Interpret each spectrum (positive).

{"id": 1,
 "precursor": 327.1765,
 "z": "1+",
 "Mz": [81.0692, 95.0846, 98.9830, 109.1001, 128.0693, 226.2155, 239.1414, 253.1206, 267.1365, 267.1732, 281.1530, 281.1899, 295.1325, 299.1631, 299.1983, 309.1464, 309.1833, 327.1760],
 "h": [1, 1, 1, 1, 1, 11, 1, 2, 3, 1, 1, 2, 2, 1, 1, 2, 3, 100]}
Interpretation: Fragments with one fitting formula: 109.1001 C8H13+, 95.0846 C7H11+, 81.0692 C6H9+. No confident formula. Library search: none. RT 534 s.

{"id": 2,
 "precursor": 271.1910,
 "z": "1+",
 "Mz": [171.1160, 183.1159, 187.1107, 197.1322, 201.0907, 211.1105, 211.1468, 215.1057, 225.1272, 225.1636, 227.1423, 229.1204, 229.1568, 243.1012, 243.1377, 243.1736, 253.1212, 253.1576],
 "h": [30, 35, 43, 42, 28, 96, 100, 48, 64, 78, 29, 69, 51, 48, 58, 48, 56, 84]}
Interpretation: No confident formula. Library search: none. RT 496 s.

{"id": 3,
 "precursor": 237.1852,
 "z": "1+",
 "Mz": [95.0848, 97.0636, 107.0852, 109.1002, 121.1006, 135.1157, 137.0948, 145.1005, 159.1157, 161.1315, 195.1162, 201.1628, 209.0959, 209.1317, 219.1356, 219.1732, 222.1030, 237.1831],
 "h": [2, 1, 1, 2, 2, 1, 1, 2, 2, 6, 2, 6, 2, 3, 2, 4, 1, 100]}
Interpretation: Precursor loses H2O to 219.1732, 2 H2O to 201.1628. Fragments with one fitting formula: 161.1315 C12H17+, 135.1157 C10H15+, 121.1006 C9H13+, 109.1002 C8H13+, 107.0852 C8H11+, 95.0848 C7H11+. No confident formula. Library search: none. RT 501 s.

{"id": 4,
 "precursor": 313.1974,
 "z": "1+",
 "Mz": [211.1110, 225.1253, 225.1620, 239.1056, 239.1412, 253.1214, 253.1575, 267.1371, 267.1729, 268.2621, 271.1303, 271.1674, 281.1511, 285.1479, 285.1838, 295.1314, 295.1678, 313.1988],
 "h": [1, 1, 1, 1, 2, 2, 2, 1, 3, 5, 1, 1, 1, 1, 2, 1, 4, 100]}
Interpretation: No confident formula. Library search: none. RT 520 s.

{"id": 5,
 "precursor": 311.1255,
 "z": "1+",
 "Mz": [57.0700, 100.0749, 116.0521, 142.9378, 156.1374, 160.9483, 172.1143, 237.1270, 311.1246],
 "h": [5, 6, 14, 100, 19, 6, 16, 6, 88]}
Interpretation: Fragments with one fitting formula: 156.1374 C9H18NO+, 100.0749 C5H10NO+. No confident formula. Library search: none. RT 561 s.

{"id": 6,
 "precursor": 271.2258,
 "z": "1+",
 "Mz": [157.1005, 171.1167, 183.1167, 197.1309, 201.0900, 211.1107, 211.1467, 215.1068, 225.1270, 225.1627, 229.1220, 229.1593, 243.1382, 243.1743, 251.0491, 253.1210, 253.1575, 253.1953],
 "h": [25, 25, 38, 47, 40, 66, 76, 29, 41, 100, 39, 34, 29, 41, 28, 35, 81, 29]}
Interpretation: Best ion formula, uncertain: C16H31O3+. This spectrum alone may not be enough to confirm it. RT 567 s.

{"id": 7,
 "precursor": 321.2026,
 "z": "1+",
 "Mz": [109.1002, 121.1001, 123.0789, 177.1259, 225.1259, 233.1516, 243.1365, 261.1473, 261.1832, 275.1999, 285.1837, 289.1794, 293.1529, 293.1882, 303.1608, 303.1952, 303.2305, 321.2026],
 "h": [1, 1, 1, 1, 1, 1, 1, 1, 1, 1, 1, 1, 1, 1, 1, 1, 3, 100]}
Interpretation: Fragments with one fitting formula: 121.1001 C9H13+, 109.1002 C8H13+. No confident formula. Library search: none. RT 533 s.

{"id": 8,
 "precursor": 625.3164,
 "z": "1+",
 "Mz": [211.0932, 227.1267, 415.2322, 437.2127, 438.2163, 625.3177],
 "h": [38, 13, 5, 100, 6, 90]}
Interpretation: Best ion formula, uncertain: C30H50NaO12+. RT 513 s.
Peaks:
- 211.0932 = C9H16NaO4+
- 227.1267 = C12H19O4+
- 437.2127 = C21H34NaO8+ loss of C9H16O4
- 625.3177 = precursor

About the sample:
Source given for the study: environmental samples
Mass spectrometer: Q Exactive
Setting: California Current Ecosystem, deep water (>500 m)
Material: deep seawater dissolved organic matter
Study: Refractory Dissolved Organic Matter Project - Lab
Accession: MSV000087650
